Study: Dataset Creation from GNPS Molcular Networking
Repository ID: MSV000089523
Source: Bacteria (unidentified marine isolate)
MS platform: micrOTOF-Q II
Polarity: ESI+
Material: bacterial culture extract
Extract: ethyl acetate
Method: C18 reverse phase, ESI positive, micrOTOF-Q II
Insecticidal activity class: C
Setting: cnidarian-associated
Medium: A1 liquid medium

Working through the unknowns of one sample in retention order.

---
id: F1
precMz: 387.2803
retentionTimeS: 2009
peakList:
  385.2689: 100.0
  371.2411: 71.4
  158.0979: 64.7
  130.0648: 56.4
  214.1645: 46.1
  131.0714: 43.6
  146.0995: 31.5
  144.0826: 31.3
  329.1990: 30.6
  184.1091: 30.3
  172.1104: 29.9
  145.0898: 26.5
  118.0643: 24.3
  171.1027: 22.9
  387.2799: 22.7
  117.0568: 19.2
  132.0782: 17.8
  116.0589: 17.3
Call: Small ions: 130.0648 C9H8N+, 118.0643 C8H8N+. Commonly read as 130.0648 (indole methylene), though other structures fit. No confident formula. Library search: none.

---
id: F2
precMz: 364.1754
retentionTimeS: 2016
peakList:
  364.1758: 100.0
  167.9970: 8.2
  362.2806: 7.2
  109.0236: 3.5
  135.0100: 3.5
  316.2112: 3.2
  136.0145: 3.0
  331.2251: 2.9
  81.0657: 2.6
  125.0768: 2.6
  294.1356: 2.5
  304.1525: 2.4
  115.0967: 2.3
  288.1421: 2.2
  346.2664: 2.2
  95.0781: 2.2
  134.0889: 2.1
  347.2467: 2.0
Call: Mass differences fit C2H4O2 to 304.1525. Small ions: 115.0967 C4H11N4+. No confident formula. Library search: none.

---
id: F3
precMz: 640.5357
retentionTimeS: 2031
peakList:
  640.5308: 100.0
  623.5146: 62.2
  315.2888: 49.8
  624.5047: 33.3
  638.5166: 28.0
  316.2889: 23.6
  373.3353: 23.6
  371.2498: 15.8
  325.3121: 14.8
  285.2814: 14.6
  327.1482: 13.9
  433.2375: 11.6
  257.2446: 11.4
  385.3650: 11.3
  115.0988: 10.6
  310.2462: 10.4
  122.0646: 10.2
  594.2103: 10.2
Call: No confident formula. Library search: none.

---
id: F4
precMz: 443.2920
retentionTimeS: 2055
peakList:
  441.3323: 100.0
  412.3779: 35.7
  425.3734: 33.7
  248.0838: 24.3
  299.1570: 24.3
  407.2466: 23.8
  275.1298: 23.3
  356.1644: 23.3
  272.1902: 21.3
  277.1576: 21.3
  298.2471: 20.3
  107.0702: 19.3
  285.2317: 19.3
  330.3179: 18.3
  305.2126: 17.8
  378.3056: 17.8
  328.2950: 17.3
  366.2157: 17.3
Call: Small ions: 107.0702 C4H11O3+. No confident formula. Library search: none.

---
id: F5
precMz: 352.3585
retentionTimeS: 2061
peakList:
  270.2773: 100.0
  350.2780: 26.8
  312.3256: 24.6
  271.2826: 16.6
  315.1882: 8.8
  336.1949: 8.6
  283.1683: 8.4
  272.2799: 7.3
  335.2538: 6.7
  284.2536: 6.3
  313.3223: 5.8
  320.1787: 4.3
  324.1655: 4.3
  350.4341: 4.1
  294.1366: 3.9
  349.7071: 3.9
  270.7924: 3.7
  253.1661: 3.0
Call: Ion formula probably C23H46NO+. (p = 0.79).
Peak assignments: 312.3256: C20H42NO+ (C3H4 lost) | 270.2773: C17H36NO+ (C6H10 lost)
Ranked candidates for C23H45NO [M+H]+: N-cyclohexylheptadecanamide, CCCCCCCCCCCCCCCCC(=O)NC1CCCCC1, p=0.16 | other, p=0.84

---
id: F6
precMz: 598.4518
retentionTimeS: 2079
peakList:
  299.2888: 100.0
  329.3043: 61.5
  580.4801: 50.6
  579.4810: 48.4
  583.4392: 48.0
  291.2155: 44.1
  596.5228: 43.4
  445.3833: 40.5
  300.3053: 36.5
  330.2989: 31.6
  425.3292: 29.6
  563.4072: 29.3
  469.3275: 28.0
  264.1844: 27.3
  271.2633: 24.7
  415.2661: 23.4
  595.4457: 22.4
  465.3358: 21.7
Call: Mass differences fit H2O + NH3 to 563.4072. No confident formula. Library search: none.

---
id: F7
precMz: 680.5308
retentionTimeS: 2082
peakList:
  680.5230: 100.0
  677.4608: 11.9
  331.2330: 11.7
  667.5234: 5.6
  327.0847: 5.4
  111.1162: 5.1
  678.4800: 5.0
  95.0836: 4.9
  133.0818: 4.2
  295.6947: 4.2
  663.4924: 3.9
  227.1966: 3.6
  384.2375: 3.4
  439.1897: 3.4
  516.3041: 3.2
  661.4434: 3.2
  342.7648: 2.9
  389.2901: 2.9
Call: Small ions: 111.1162 C8H15+. No confident formula. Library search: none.

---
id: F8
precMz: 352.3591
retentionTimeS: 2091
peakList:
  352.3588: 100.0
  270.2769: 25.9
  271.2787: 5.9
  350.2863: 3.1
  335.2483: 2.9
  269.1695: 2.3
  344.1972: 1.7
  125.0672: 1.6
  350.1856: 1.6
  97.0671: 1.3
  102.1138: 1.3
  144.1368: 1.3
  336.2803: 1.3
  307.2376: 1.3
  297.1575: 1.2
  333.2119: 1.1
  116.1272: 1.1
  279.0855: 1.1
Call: Formula candidates: C23H46NO+, score 0.09. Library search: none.

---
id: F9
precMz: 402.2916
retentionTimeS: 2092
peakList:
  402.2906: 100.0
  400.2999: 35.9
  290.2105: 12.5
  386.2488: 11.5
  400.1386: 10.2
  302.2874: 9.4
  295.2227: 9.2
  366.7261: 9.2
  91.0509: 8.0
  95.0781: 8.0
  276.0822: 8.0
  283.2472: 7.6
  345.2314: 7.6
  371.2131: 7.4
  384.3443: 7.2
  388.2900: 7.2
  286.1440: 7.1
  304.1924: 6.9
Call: No confident formula. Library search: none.

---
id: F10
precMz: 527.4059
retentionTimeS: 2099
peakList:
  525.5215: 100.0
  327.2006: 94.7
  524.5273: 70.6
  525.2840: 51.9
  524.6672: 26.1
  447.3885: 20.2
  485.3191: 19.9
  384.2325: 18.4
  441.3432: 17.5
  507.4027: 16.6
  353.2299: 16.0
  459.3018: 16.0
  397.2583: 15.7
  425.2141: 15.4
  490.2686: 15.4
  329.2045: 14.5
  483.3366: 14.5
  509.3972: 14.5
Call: No confident formula. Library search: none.

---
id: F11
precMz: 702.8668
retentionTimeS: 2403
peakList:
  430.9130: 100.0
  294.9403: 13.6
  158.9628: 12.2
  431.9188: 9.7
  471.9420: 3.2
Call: Probably not a sample metabolite as such: salt cluster ion, C10H10O20Na11+. (p = 0.60)

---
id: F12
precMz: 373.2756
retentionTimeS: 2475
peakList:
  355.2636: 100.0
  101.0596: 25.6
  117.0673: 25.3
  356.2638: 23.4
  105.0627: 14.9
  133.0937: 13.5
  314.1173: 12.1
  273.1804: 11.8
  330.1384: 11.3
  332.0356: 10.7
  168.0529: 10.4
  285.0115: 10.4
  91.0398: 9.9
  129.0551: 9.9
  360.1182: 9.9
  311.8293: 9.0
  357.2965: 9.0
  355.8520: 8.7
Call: Ion C24H37O3+, likely [M+H]+ of C24H36O3; structure open. Much of the strong signal is not assigned to this ion.
